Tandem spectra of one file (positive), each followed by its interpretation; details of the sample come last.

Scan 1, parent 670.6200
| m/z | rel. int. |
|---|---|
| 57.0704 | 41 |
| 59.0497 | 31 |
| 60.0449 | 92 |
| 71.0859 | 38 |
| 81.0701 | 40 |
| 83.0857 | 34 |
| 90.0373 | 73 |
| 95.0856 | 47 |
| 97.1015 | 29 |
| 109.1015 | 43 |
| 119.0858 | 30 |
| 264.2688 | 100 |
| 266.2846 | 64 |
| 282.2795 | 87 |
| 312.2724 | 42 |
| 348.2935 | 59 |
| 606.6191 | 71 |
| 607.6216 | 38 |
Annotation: By mass alone: 119.0858 C9H11+, 109.1015 C8H13+, 97.1015 C7H13+, 95.0856 C7H11+, 83.0857 C6H11+, 81.0701 C6H9+, 71.0859 C5H11+, 60.0449 C2H6NO+, 59.0497 C3H7O+, 57.0704 C4H9+. No formula scored well. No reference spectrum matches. tR 6.3 min.

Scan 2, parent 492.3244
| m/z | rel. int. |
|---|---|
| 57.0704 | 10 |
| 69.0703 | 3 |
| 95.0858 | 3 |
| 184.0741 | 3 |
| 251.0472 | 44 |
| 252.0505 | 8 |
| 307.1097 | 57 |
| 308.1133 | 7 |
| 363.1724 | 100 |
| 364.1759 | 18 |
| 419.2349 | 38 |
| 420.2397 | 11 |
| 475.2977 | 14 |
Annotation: Tentatively bis(2,4-ditert-butylphenyl) hydrogen phosphate, CC(C)(C)c1ccc(OP(=O)(O)Oc2ccc(C(C)(C)C)cc2C(C)(C)C)c(C(C)(C)C)c1 (C28H43O4P, [M+NH4]+). Likely class: Organic phosphoric acids and derivatives. Estimated probability 0.64. tR 6.3 min.
Chance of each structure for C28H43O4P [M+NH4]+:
- 64% bis(2,4-ditert-butylphenyl) hydrogen phosphate, CC(C)(C)c1ccc(OP(=O)(O)Oc2ccc(C(C)(C)C)cc2C(C)(C)C)c(C(C)(C)C)c1
- 4% bis(2,6-ditert-butylphenyl) hydrogen phosphate, CC(C)(C)c1cccc(C(C)(C)C)c1OP(=O)(O)Oc1c(C(C)(C)C)cccc1C(C)(C)C
- 3% bis(3,5-ditert-butylphenyl) hydrogen phosphate, CC(C)(C)c1cc(OP(=O)(O)Oc2cc(C(C)(C)C)cc(C(C)(C)C)c2)cc(C(C)(C)C)c1
- 29% none of these
Peaks:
- m/z 57.0704 C4H9+
- m/z 251.0472 C12H12O4P+
- m/z 307.1097 C16H20O4P+
- m/z 363.1724 C20H28O4P+
- m/z 419.2349 C24H36O4P+ loss of C4H11N
- m/z 475.2977 C28H44O4P+ loss of NH3

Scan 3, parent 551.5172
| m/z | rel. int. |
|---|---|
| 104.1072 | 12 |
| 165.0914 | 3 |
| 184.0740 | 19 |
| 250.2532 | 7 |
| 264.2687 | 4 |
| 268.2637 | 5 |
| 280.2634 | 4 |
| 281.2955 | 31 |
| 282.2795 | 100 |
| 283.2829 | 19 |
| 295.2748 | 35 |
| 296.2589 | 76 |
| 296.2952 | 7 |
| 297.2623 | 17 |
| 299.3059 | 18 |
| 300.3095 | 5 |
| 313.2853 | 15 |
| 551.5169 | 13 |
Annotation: Ion formula probably C34H67N2O3+. Estimated probability 0.59. tR 6.3 min.
Peaks:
- m/z 104.1072 C5H14NO+
- m/z 250.2532 C17H32N+
- m/z 264.2687 C18H34N+
- m/z 268.2637 C17H34NO+
- m/z 280.2634 C18H34NO+
- m/z 281.2955 C18H37N2+
- m/z 282.2795 C18H36NO+
- m/z 295.2748 C18H35N2O+
- m/z 296.2589 C18H34NO2+
- m/z 296.2952 C19H38NO+
- m/z 299.3059 C18H39N2O+
- m/z 313.2853 C18H37N2O2+
- m/z 551.5169 C34H67N2O3+ precursor

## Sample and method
Organism: Mus musculus
Instrument: Q-Exactive
Sample: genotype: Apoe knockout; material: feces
Title: ApoEKO IHC mousegut
MassIVE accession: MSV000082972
